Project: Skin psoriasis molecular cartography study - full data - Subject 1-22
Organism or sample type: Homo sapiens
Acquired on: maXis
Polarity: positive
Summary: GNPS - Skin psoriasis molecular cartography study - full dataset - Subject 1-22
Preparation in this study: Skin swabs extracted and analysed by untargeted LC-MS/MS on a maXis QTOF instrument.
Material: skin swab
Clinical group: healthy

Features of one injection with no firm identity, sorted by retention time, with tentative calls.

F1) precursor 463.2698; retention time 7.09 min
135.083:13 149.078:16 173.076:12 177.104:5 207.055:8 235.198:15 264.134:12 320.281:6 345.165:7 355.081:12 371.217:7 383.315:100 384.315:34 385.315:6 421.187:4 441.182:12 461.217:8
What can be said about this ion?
Best ion formula, uncertain: C21H44NaO7S+. A better scan would help confirm this.

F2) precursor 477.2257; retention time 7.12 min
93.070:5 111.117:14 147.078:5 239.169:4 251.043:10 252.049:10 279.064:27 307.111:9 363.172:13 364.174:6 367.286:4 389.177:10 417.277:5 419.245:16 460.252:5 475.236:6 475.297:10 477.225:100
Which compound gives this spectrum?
By mass alone: 111.117 C8H15+, 93.070 C7H9+.

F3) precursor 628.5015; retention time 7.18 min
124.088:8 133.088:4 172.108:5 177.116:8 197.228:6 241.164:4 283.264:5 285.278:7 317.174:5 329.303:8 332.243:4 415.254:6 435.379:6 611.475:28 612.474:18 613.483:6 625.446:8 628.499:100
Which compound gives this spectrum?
Ion formula C32H70NO10+; adduct and structure open. A better scan would help confirm this.

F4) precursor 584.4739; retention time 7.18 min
89.059:8[C4H9O2+] 117.091:4[C6H13O2+] 133.086:15[C6H13O3+] 135.100:4[C6H15O3+] 139.144:5 177.112:14[C8H17O4+] 199.094:4 202.168:5 219.182:4 225.110:4 265.167:5 283.265:7[C18H35O2+] 285.275:5 371.229:7[C16H35O9+] 529.285:5 567.444:51[C30H63O9+ (loss of NH3)] 568.470:5 584.472:100[C30H66NO9+ precursor]
Best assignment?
Tentatively CCCCCCCCCCCCCCOCCOCCOCCOCCOCCOCCOCCOCCO or a related isomer (C30H62O9, [M+NH4]+). A better scan would help confirm this. Estimated probability 0.66.
Candidates for C30H62O9 [M+NH4]+, with the chance of each: CCCCCCCCCCCCCCOCCOCCOCCOCCOCCOCCOCCOCCO (66%) | none of these (34%)

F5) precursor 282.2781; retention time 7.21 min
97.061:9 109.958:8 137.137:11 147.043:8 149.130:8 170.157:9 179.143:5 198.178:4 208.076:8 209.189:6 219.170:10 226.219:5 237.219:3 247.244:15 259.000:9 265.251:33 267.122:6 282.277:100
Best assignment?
Best ion formula, uncertain: C18H36NO+.

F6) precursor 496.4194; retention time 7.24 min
89.049:7 133.040:5 133.087:26 177.113:22 197.229:5 221.141:8 222.830:4 241.256:5 249.255:4[C18H33+] 283.172:13 333.248:4 364.166:5 403.108:4 441.205:4 479.394:100[C26H55O7+ (loss of NH3)] 480.395:41 482.220:5 496.418:54[C26H58NO7+ precursor]
Best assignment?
Best ion formula, uncertain: C26H58NO7+. This ion alone may not settle the call. Estimated probability 0.73.

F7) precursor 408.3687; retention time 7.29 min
89.056:8 95.049:5[C6H7O+] 107.067:4 133.080:6 177.113:5 195.126:15 196.129:4 391.344:100[C22H47O5+ (loss of NH3)] 392.350:21
Best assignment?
Ion C22H50NO5+, likely [M+NH4]+ of C22H46O5; structure open. A better scan would help confirm this. Estimated probability 0.74.
Candidates for C22H46O5 [M+NH4]+, with the chance of each: 2-[2-[2-(2-tetradecoxyethoxy)ethoxy]ethoxy]ethanol, CCCCCCCCCCCCCCOCCOCCOCCOCCO (33%) | none of these (67%)

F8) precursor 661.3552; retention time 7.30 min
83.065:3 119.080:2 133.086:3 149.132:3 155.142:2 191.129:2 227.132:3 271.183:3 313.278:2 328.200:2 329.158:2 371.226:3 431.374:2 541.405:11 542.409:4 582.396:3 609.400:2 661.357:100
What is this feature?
By mass alone: 149.132 C11H17+, 119.080 C4H11N2O2+.
